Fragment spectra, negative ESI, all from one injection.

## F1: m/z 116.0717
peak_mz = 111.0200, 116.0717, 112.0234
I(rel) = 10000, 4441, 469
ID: Tentative composition C5H10NO2-. May be an in-source fragment. Much of the strong signal is not assigned to this ion.

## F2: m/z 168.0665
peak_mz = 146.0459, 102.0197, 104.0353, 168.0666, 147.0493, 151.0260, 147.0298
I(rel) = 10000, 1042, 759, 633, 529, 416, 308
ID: The ion is C8H10NO3-. This scan alone may not settle the call. Much of the strong signal is not assigned to this ion.

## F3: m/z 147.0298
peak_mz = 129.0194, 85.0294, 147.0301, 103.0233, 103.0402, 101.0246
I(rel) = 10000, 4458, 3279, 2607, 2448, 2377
annotation = C5H5O4- (H2O lost), C4H5O2- (CH2O3 lost), C5H7O5- (precursor), -, C4H7O3- (CO2 lost), C4H5O3- (CH2O2 lost)
ID: The ion is C5H7O5-. This scan alone may not settle the call.

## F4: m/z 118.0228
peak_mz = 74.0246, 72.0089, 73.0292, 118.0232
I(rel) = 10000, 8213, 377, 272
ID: Tentative composition C4H5O4-. What was isolated is the M+1 isotope of that ion.

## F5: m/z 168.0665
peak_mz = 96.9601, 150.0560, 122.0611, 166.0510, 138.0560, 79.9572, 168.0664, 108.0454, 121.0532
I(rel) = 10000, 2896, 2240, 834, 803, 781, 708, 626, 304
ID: The ion is C8H10NO3-.

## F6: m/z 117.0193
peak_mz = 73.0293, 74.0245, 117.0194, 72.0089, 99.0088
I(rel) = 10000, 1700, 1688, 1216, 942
annotation = C3H5O2- (CO2 lost), -, C4H5O4- (precursor), -, C4H3O3- (H2O lost)
ID: Likely Succinic acid, O=C(O)CCC(=O)O (C4H6O4, [M-H]-).
Ranked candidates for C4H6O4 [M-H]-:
Succinic acid, O=C(O)CCC(=O)O, p=83%
none of these, p=17%

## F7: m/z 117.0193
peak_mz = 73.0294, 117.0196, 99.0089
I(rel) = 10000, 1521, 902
annotation = C3H5O2- (CO2 lost), C4H5O4- (precursor), C4H3O3- (H2O lost)
ID: Likely Succinic acid, O=C(O)CCC(=O)O (C4H6O4, [M-H]-).
Ranked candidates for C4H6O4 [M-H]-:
Succinic acid, O=C(O)CCC(=O)O, p=73%
none of these, p=27%

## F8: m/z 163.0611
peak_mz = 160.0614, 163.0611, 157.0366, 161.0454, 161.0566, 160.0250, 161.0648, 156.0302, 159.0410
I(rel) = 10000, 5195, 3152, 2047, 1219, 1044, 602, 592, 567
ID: The ion is C6H11O5-. This scan alone may not settle the call. Much of the strong signal is not assigned to this ion.

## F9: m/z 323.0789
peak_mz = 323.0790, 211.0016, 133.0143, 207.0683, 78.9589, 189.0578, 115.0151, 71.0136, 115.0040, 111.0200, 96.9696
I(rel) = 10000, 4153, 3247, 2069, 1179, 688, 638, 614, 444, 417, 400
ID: By mass alone: 115.0040 C4H3O4-, 111.0200 C4H3N2O2-, 71.0136 C3H3O2-.

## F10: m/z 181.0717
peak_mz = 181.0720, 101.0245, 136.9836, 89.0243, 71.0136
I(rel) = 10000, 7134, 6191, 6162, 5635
annotation = C6H13O6- (precursor), C4H5O3- (C2H8O3 lost), -, C3H5O3- (C3H8O3 lost), C3H3O2- (C3H10O4 lost)
ID: [M-H]- of C6H14O6; probably Mannitol, OCC(O)C(O)C(O)C(O)CO or a near isomer.
Ranked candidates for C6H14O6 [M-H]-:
Mannitol, OCC(O)C(O)C(O)C(O)CO, p=48%
3-(hydroxymethyl)pentane-1,2,3,4,5-pentol, OCC(O)C(O)(CO)C(O)CO, p=3%
hexane-1,2,3,4,4,5-hexol, CC(O)C(O)(O)C(O)C(O)CO, p=3%
none of these, p=46%

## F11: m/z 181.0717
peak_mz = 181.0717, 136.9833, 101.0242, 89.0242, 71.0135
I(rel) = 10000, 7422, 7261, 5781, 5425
annotation = C6H13O6- (precursor), -, C4H5O3- (C2H8O3 lost), C3H5O3- (C3H8O3 lost), C3H3O2- (C3H10O4 lost)
ID: The ion is C6H13O6-.

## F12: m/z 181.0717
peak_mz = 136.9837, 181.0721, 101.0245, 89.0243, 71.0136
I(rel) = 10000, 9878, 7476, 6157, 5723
annotation = -, C6H13O6- (precursor), C4H5O3- (C2H8O3 lost), C3H5O3- (C3H8O3 lost), C3H3O2- (C3H10O4 lost)
ID: The ion is C6H13O6-.

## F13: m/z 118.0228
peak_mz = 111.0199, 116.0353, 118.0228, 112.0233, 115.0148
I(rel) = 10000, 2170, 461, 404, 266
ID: Tentative composition C4H5O4-. What was isolated is the M+1 isotope of that ion.

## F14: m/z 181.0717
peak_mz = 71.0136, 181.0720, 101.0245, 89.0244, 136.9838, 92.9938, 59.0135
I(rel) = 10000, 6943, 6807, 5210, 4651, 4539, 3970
annotation = C3H3O2- (C3H10O4 lost), C6H13O6- (precursor), C4H5O3- (C2H8O3 lost), C3H5O3- (C3H8O3 lost), -, -, C2H3O2- (C4H10O4 lost)
ID: [M-H]- of C6H14O6; probably Mannitol, OCC(O)C(O)C(O)C(O)CO or a near isomer.
Ranked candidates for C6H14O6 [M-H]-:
Mannitol, OCC(O)C(O)C(O)C(O)CO, p=86%
none of these, p=14%

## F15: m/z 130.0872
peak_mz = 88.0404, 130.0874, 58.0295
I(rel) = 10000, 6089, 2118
annotation = C3H6NO2- (C3H6 lost), C6H12NO2- (precursor), C2H4NO- (C4H8O lost)
ID: C6H12NO2-; most likely C6H13NO2 as [M-H]-. No structure assigned.
Ranked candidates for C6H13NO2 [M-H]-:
Leucine, CC(C)CC(N)C(=O)O, p=31%
2-(propan-2-ylamino)propanoic acid, CC(C)NC(C)C(=O)O, p=10%
none of these, p=59%

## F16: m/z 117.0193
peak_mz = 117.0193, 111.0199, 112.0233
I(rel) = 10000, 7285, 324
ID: Tentative composition C4H5O4-. May be an in-source fragment.

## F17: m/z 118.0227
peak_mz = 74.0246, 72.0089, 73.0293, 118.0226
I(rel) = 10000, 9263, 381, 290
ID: Tentative composition C4H5O4-. What was isolated is the M+1 isotope of that ion.

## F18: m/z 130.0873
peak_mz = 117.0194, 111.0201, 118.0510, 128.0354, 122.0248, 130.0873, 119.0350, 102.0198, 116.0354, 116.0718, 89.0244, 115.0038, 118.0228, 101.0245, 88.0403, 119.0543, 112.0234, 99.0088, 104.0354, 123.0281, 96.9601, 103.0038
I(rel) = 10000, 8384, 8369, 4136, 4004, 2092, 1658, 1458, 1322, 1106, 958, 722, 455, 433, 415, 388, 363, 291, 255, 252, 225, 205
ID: Tentative composition C6H12NO2-. Much of the strong signal is not assigned to this ion.

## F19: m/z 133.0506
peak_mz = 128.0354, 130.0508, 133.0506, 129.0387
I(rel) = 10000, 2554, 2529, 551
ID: Tentative composition C5H9O4-. May be an in-source fragment. Much of the strong signal is not assigned to this ion.
